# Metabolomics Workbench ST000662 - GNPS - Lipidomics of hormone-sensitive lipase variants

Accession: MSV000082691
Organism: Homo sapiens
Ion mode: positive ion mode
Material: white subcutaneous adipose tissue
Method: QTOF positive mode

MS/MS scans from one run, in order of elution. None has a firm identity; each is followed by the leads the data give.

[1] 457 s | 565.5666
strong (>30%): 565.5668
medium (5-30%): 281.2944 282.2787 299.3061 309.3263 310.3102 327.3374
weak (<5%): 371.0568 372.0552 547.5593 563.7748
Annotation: Likely N-[2-(hexadecanoylamino)ethyl]octadecanamide, CCCCCCCCCCCCCCCCCC(=O)NCCNC(=O)CCCCCCCCCCCCCCC or a close isomer (C36H72N2O2, [M+H]+). Class: Fatty Acyls. Estimated probability 0.73.
Annotated peaks: 281.2944 C18H37N2+; 282.2787 C18H36NO+; 299.3061 C18H39N2O+; 309.3263 C20H41N2+; 310.3102 C20H40NO+; 327.3374 C20H43N2O+; 547.5593 C36H71N2O+ loss of H2O; 565.5668 C36H73N2O2+ (precursor)
Chance of each structure for C36H72N2O2 [M+H]+: N-[2-(hexadecanoylamino)ethyl]octadecanamide, CCCCCCCCCCCCCCCCCC(=O)NCCNC(=O)CCCCCCCCCCCCCCC, p=73%; something else, p=27%

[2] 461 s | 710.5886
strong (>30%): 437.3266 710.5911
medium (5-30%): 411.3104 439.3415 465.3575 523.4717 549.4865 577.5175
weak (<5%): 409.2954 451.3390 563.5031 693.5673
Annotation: Ion formula probably C42H80NO7+.
Annotated peaks: 411.3104 C24H43O5+; 437.3266 C26H45O5+; 439.3415 C26H47O5+; 465.3575 C28H49O5+; 523.4717 C33H63O4+ loss of C9H17NO3; 549.4865 C35H65O4+ loss of C7H15NO3; 563.5031 C36H67O4+ loss of C6H13NO3; 577.5175 C37H69O4+ loss of C5H11NO3; 693.5673 C42H77O7+ loss of NH3; 710.5911 C42H80NO7+ (precursor)

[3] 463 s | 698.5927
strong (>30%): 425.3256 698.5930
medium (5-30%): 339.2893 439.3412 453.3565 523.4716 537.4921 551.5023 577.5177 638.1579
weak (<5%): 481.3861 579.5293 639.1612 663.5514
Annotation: Tentative formulas, best first: C41H80NO7+, score 0.71. The first would be C41H79NO7 as [M+H]+. Under C41H80NO7+: main product ions: 577.5177 C37H69O4+, 551.5023 C35H67O4+, 537.4921 C34H65O4+, 523.4716 C33H63O4+, 481.3861 C29H53O5+, 453.3565 C27H49O5+, 439.3412 C26H47O5+, 425.3256 C25H45O5+, 339.2893 C21H39O3+. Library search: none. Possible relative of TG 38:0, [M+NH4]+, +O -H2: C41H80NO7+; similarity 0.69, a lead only.

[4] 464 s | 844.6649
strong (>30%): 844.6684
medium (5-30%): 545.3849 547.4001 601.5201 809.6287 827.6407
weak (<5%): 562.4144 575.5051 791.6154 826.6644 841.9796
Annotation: Ion formula probably C51H90NO8+.
Annotated peaks: 545.3849 C33H53O6+; 547.4001 C33H55O6+; 601.5201 C39H69O4+; 809.6287 C51H85O7+ loss of H2O + NH3; 827.6407 C51H87O8+ loss of NH3; 844.6684 C51H90NO8+ (precursor)

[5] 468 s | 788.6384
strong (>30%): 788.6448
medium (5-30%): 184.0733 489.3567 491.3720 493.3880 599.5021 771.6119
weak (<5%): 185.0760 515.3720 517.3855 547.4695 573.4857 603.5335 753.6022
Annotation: Precursor loses NH3 to 771.6119, H2O + NH3 to 753.6022. No confident formula. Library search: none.

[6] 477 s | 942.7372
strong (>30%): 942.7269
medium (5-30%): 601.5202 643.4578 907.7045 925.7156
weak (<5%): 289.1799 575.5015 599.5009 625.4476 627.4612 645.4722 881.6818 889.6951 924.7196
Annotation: Likely formula C57H96O9 ([M+NH4]+, ion C57H100NO9+). Estimated probability 0.71.
Annotated peaks: 289.1799 C18H25O3+; 575.5015 C37H67O4+; 599.5009 C39H67O4+; 601.5202 C39H69O4+; 625.4476 C39H61O6+; 627.4612 C39H63O6+; 643.4578 C39H63O7+; 645.4722 C39H65O7+; 881.6818 C55H93O8+ loss of C2H7NO; 889.6951 C57H93O7+ loss of 2 H2O + NH3; 907.7045 C57H95O8+ loss of H2O + NH3; 925.7156 C57H97O9+ loss of NH3

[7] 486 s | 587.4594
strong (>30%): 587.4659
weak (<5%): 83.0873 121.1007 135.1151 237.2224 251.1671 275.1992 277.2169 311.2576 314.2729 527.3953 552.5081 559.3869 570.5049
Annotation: By mass alone: 121.1007 C9H13+. No confident formula. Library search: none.

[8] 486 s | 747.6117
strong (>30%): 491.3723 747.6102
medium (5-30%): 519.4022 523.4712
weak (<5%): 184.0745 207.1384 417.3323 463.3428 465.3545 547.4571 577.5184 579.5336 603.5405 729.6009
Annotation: Ion formula probably C46H83O7+. Estimated probability 0.78.
Annotated peaks: 207.1384 C13H19O2+; 463.3428 C28H47O5+; 491.3723 C30H51O5+; 519.4022 C32H55O5+; 523.4712 C33H63O4+; 547.4571 C31H63O7+; 577.5184 C37H69O4+ loss of C9H14O3; 579.5336 C37H71O4+ loss of C9H12O3; 747.6102 C46H83O7+ (precursor)

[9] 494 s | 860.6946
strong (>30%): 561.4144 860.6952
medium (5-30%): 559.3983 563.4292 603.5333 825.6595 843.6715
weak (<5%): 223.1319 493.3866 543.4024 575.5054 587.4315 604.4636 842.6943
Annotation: Precursor loses NH3 to 843.6715, H2O + NH3 to 825.6595. No confident formula. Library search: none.

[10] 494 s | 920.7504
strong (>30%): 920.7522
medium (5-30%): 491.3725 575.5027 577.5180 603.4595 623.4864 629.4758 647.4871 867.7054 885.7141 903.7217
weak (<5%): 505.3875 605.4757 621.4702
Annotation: Ion formula probably C55H102NO9+.
Annotated peaks: 491.3725 C30H51O5+; 505.3875 C31H53O5+; 575.5027 C37H67O4+; 577.5180 C37H69O4+; 603.4595 C37H63O6+; 605.4757 C37H65O6+; 621.4702 C37H65O7+; 623.4864 C37H67O7+; 647.4871 C39H67O7+; 867.7054 C55H95O7+ loss of 2 H2O + NH3; 885.7141 C55H97O8+ loss of H2O + NH3; 920.7522 C55H102NO9+ (precursor)

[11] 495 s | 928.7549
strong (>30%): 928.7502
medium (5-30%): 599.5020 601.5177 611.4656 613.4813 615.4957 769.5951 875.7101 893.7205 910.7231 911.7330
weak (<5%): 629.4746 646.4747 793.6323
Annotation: Precursor loses NH3 to 911.7330, H2O + NH3 to 893.7205. No confident formula. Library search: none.

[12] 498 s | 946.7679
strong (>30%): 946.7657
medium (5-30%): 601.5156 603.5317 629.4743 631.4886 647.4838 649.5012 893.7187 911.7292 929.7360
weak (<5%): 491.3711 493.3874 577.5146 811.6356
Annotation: Ion formula probably C57H104NO9+. Another ion of the same compound would help confirm this. Estimated probability 0.57.
Annotated peaks: 493.3874 C30H53O5+; 601.5156 C39H69O4+; 603.5317 C39H71O4+; 629.4743 C39H65O6+; 649.5012 C39H69O7+; 893.7187 C57H97O7+ loss of 2 H2O + NH3; 911.7292 C57H99O8+ loss of H2O + NH3; 946.7657 C57H104NO9+ (precursor)

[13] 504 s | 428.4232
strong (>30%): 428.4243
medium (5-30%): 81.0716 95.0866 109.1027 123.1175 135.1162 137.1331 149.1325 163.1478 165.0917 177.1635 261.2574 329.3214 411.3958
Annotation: Composition C30H54N+; not identified further. Estimated probability 0.99.
Annotated peaks: 95.0866 C7H11+; 123.1175 C9H15+; 135.1162 C10H15+; 137.1331 C10H17+; 149.1325 C11H17+; 163.1478 C12H19+; 177.1635 C13H21+; 261.2574 C19H33+ loss of C11H21N; 329.3214 C24H41+ loss of C6H13N; 428.4243 C30H54N+ (precursor)

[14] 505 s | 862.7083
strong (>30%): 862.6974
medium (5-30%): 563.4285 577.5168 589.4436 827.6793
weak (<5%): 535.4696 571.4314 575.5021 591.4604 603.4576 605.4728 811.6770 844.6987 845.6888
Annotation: Precursor loses NH3 to 845.6888, H2O to 844.6987. No confident formula. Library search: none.

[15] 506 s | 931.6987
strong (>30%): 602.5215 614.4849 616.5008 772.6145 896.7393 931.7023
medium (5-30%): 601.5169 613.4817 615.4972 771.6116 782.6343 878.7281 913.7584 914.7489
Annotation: Ion formula probably C57H96NaO8+. Another ion of the same compound would help confirm this. Estimated probability 0.82.
Annotated peaks: 614.4849 C37H67NaO5+•; 772.6145 C46H85NaO7+•; 931.7023 C57H96NaO8+ (precursor)

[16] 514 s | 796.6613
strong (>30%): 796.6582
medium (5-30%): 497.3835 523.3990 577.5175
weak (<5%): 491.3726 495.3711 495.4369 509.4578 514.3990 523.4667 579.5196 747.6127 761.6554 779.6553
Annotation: No confident formula. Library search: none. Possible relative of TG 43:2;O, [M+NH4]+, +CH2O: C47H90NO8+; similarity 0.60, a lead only.

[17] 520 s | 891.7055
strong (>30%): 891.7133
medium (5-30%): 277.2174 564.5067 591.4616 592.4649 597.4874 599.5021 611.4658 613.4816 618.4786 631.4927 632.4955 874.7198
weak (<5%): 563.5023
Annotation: Ion formula probably C55H96NaO7+.
Annotated peaks: 277.2174 C18H29O2+; 891.7133 C55H96NaO7+ (precursor)

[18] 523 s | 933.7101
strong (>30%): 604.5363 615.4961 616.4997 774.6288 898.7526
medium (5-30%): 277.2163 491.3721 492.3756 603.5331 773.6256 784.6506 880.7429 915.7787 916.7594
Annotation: Composition C57H98NaO8+; not identified further. Another ion of the same compound would help confirm this.

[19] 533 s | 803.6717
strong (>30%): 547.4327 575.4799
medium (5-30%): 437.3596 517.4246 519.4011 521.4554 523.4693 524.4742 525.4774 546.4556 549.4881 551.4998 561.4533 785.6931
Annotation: Ion formula probably C50H91O7+. Another ion of the same compound would help confirm this. Estimated probability 0.55.
Annotated peaks: 517.4246 C33H57O4+; 521.4554 C33H61O4+; 523.4693 C33H63O4+; 547.4327 C34H59O5+; 549.4881 C35H65O4+; 561.4533 C35H61O5+

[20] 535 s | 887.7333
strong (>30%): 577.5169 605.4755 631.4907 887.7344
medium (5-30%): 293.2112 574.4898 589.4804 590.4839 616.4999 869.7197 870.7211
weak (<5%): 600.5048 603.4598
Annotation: Ion formula probably C55H99O8+.
Annotated peaks: 293.2112 C18H29O3+; 577.5169 C37H69O4+; 589.4804 C37H65O5+; 605.4755 C37H65O6+; 631.4907 C39H67O6+; 869.7197 C55H97O7+ loss of H2O; 887.7344 C55H99O8+ (precursor)

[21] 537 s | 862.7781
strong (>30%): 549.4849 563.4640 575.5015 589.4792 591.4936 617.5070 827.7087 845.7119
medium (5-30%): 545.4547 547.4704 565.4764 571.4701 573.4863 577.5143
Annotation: Ion formula probably C54H104NO6+.

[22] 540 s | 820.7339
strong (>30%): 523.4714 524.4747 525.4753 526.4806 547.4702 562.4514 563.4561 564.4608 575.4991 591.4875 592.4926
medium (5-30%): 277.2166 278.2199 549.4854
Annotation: Ion formula probably C51H98NO6+. Class: Glycerolipids. Estimated probability 0.85.
Annotated peaks: 277.2166 C18H29O2+; 523.4714 C33H63O4+; 526.4806 C32H64NO4+; 547.4702 C35H63O4+; 549.4854 C35H65O4+; 563.4561 C34H61NO5+•; 564.4608 C34H62NO5+; 591.4875 C36H65NO5+•; 592.4926 C36H66NO5+

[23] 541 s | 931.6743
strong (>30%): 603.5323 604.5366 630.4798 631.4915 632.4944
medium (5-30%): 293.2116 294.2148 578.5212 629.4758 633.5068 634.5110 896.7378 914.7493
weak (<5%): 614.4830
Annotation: Ion formula probably C57H96KO7+.
Annotated peaks: 293.2116 C18H29O3+; 603.5323 C39H71O4+; 604.5366 C41H73K+•; 630.4798 C41H67KO2+•; 631.4915 C39H67O6+; 632.4944 C41H69KO2+•; 633.5068 C39H69O6+; 634.5110 C41H71KO2+•

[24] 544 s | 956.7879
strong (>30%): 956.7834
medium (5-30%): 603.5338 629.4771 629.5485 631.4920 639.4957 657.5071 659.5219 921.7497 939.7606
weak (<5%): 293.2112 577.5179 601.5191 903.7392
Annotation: Ion formula probably C57H107NNaO8+. Another ion of the same compound would help confirm this. Estimated probability 0.89.
Annotated peaks: 293.2112 C18H29O3+; 629.4771 C37H66NaO6+; 639.4957 C39H68NaO5+; 657.5071 C39H70NaO6+; 939.7606 C57H104NaO8+ loss of NH3; 956.7834 C57H107NNaO8+ (precursor)

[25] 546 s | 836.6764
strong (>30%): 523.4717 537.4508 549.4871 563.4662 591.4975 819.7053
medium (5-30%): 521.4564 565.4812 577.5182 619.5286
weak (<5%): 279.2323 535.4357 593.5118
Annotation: Ion formula probably C53H90NO6+.
Annotated peaks: 279.2323 C18H31O2+; 521.4564 C33H61O4+; 523.4717 C33H63O4+; 537.4508 C33H61O5+; 549.4871 C35H65O4+; 563.4662 C35H63O5+; 565.4812 C35H65O5+; 577.5182 C37H69O4+; 591.4975 C37H67O5+; 619.5286 C39H71O5+

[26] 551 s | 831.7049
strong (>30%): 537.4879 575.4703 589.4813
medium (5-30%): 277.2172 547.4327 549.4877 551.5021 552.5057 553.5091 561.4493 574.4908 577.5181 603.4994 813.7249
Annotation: Ion formula probably C50H96NaO7+. Another ion of the same compound would help confirm this. Estimated probability 0.63.
Annotated peaks: 277.2172 C18H29O2+; 547.4327 C32H60NaO5+; 561.4493 C33H62NaO5+; 589.4813 C35H66NaO5+; 603.4994 C36H68NaO5+

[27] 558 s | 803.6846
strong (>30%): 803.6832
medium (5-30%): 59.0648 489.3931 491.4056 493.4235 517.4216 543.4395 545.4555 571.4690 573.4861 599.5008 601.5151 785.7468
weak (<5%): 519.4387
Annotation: Ion formula probably C49H91N2O6+. Another ion of the same compound would help confirm this. Estimated probability 0.51.
Annotated peaks: 491.4056 C26H55N2O6+; 517.4216 C28H57N2O6+; 601.5151 C34H69N2O6+; 803.6832 C49H91N2O6+ (precursor)

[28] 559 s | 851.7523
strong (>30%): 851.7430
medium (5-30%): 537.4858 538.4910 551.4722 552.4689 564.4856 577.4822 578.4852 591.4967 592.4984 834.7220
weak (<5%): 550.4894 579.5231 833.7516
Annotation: Ion formula probably C52H100NO7+. The selected precursor is its M+1 isotope peak. Estimated probability 0.65.

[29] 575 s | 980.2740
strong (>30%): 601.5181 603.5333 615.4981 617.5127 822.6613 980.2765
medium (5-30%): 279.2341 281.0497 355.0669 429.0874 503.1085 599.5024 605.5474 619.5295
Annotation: Reads as siloxane background ion. A better scan would help confirm this. Estimated probability 0.93.
